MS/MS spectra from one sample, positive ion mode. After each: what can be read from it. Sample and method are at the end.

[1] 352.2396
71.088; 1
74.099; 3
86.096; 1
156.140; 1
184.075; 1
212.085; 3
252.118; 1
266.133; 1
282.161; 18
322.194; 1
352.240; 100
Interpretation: Candidate ion formulas, none certain: C22H30N3O+, score 0.32. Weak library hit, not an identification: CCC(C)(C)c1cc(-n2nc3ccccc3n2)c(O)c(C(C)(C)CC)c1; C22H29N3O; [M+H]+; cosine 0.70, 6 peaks. RT 320 s.

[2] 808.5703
184.073; 17 <C5H15NO4P+>
222.088; 2 <C8H17NO4P+>
341.123; 1 <C16H21O8+>
354.130; 1 <C13H25NO8P+>
438.225; 1
478.326; 1
537.342; 4
550.353; 2 <C27H53NO8P+>
564.372; 1
578.377; 1
606.409; 1
621.437; 4
623.500; 9
648.423; 1 <C33H63NO9P+>
649.434; 3
649.518; 1 <C36H74O7P+>
650.439; 10 <C33H65NO9P+>
666.432; 3 <C33H65NO10P+>
667.525; 1 <C36H76O8P+>
762.566; 1 <C41H81NO9P+>
790.538; 1
808.570; 100 <C42H83NO11P+ precursor>
Interpretation: Tentative composition C42H83NO11P+. RT 334 s.
Candidates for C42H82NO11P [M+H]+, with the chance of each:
- CCCCCCCCCCCCCCCC(=O)OCC(COP(=O)([O-])OCC[N+](C)(C)C)OC(=O)CCCCCCCC1OOC(CCCCCCCC)O1, p=33%
- CCCCCCCCCCCCCCCC(=O)OCC(COP(=O)(O)OCCN(C)CC)OC(=O)CCCCCCCC1OOC(CCCCCCCC)O1, p=3%
- not listed, p=64%

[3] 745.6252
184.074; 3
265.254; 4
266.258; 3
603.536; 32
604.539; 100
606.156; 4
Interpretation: Tentative composition C42H86N2O6P+. RT 412 s.

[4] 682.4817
203.179; 2 <C15H23+>
224.238; 1
237.217; 2
322.215; 15
361.274; 35 <C23H37O3+>
396.253; 1 <C18H39NO6P+>
484.286; 2
541.466; 11
664.463; 2
682.481; 100 <C38H69NO7P+ precursor>
Interpretation: Tentative composition C38H69NO7P+. RT 343 s.

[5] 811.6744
184.074; 100 <C5H15NO4P+>
185.077; 10
Interpretation: A weak lead: SM 42:3;O2, C47H91N2O6P, [M+H]+. This scan alone may not settle the call. RT 420 s.

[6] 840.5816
184.073; 10 <C5H15NO4P+>
339.288; 70 <C21H39O3+>
341.306; 11 <C21H41O3+>
385.274; 7
387.289; 49 <C25H39O3+>
651.542; 4
781.559; 11 <C44H80NO8P+•>
782.562; 100
787.528; 4
805.537; 14 <C46H78O9P+>
823.553; 31 <C46H80O10P+>
840.592; 73
Interpretation: Ion formula C46H83NO10P+; adduct and structure open. RT 339 s.

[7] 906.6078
341.303; 5
603.537; 3
629.552; 100 <C41H73O4+>
889.584; 14 <C47H86O13P+>
906.607; 21 <C47H89NO13P+ precursor>
Interpretation: A weak lead: PI 38:3, C47H85O13P, [M+NH4]+. RT 388 s.

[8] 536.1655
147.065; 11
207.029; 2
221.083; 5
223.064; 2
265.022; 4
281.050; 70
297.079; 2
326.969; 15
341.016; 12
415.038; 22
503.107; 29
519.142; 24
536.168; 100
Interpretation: Reads as siloxane background ion. RT 414 s.

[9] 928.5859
603.535; 4
627.536; 3
629.554; 3
651.539; 100
911.563; 16 <C49H84O13P+>
Interpretation: A weak lead: PI 40:6, C49H83O13P, [M+NH4]+. RT 357 s.

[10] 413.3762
119.085; 3 <C9H11+>
121.103; 3
133.103; 3
145.101; 4 <C11H13+>
147.125; 4
159.116; 3 <C12H15+>
161.131; 3
187.151; 4
189.161; 3
201.163; 2 <C15H21+>
205.190; 2
227.178; 2
247.223; 2
257.222; 2
273.256; 3
299.273; 4 <C22H35+>
301.143; 11
301.282; 2
313.289; 9 <C23H37+>
355.338; 4 <C26H43+>
395.368; 46 <C29H47+>
413.378; 100 <C29H49O+ precursor>
Interpretation: Tentative composition C29H49O+. This scan alone may not settle the call. RT 325 s.
Candidates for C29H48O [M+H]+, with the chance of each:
- CC(C)CCCC(C)C1CCC2C3=CC=C4C(C)(C)C(O)CCC4(C)C3CCC21C, p=17%
- CC(=O)C1CCC2(C)C(=CCC3C2CCC2(C)C(C(C)CCCC(C)C)CCC32)C1, p=5%
- CC(C)CCCC(C)C1CCC2C3=C(CCC21C)C1(C)C(C)CC(=O)C(C)C1CC3, p=3%
- not listed, p=75%

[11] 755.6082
184.074; 28 <C5H15NO4P+>
572.564; 5
600.505; 4
613.525; 8
614.525; 65 <C36H73NO4P+>
695.516; 2
696.514; 7
755.598; 100 <C43H84N2O6P+ precursor>
Interpretation: Likely formula C43H83N2O6P ([M+H]+, ion C43H84N2O6P+). RT 387 s.

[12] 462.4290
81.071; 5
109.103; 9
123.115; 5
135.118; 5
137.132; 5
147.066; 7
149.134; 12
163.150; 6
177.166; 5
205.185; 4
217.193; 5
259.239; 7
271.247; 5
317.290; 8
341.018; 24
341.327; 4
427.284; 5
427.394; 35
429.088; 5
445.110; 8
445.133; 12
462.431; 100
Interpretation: Tentative composition C30H56NO2+. This scan alone may not settle the call. RT 312 s.

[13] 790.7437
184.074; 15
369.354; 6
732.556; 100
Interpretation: Tentative composition C54H96NO2+. Some main peaks are unassigned, so the spectrum may be mixed. RT 359 s.

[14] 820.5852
184.073; 6 <C5H15NO4P+>
679.567; 93 <C45H75O4+>
762.601; 14
820.596; 100
Interpretation: Tentative composition C47H83NO8P+. RT 421 s.

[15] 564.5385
236.238; 4 <C16H30N+>
250.251; 3
262.253; 43 <C18H32N+>
264.267; 13
280.263; 4 <C18H34NO+>
528.512; 9 <C36H66NO+>
546.525; 100 <C36H68NO2+>
564.536; 28 <C36H70NO3+ precursor>
Interpretation: A weak lead: Cer 36:2;O2, C36H69NO3, [M+H]+. RT 422 s.

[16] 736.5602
184.073; 18 <C10H11NNaO+>
678.508; 100 <C42H65N5NaO+>
736.561; 21 <C44H71N7NaO+ precursor>
Interpretation: Tentative composition C44H71N7NaO+. This scan alone may not settle the call. RT 311 s.

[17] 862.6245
264.270; 23 <C18H34N+>
490.499; 3
502.500; 12 <C34H64NO+>
520.510; 88 <C34H66NO2+>
538.521; 16 <C34H68NO3+>
677.551; 4
682.562; 5 <C40H76NO7+>
844.617; 100 <C46H86NO12+>
862.628; 96 <C46H88NO13+ precursor>
Interpretation: A weak lead: Hex2Cer 34:1;O2, C46H87NO13, [M+H]+. RT 354 s.

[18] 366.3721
88.113; 100 <C5H14N+>
279.085; 3
331.339; 7
349.345; 16 <C24H45O+>
366.375; 88 <C24H48NO+ precursor>
Interpretation: Tentative composition C24H48NO+. RT 325 s.
Candidates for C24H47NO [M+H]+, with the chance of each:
- N-pentylnonadec-9-enamide, CCCCCCCCCC=CCCCCCCCC(=O)NCCCCC, p=12%
- not listed, p=88%

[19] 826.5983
184.073; 10 <C5H15NO4P+>
325.271; 1
327.290; 3 <C20H39O3+>
339.287; 2
373.271; 1
385.275; 2 <C25H37O3+>
387.296; 1
549.488; 11 <C35H65O4+>
643.506; 1
643.562; 1
667.518; 1
685.545; 2
704.533; 1
808.586; 23 <C46H83NO8P+>
809.528; 4
826.595; 100 <C46H85NO9P+ precursor>
Interpretation: Likely formula C46H84NO9P ([M+H]+, ion C46H85NO9P+). RT 319 s.

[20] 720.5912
184.073; 25 <C5H15NO4P+>
577.521; 2 <C37H69O4+>
578.526; 3 <C33H73NO4P+>
579.528; 20
720.590; 100 <C40H83NO7P+ precursor>
Interpretation: Likely formula C40H82NO7P ([M+H]+, ion C40H83NO7P+). RT 414 s.

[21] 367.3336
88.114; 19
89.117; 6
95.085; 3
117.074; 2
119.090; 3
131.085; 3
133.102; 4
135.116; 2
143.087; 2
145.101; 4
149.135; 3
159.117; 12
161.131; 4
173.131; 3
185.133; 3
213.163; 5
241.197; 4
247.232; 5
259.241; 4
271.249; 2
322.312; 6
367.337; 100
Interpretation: Neutral losses: CH3NO to 322.312. Small ions: 159.117 C12H15+, 145.101 C11H13+, 133.102 C10H13+, 131.085 C10H11+, 95.085 C7H11+. RT 338 s.

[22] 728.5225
146.982; 3 <C2H5NaO4P+>
523.475; 5
545.457; 11
587.497; 1
669.450; 16 <C35H67NaO8P+>
726.190; 1
728.524; 100 <C38H76NNaO8P+ precursor>
Interpretation: Likely formula C38H76NO8P ([M+Na]+, ion C38H76NNaO8P+). Likely class: Glycerophospholipids. RT 354 s.

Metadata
Source: Homo sapiens
Sample metadata: dose: 200 µM oleate for 24 h; treatment: BSA-oleate; strain: HuH-7_Lok; genotype: PNPLA3 wild type overexpression; material: HuH-7_Lok liver cell line cells; medium: delipidated serum DMEM
Dataset: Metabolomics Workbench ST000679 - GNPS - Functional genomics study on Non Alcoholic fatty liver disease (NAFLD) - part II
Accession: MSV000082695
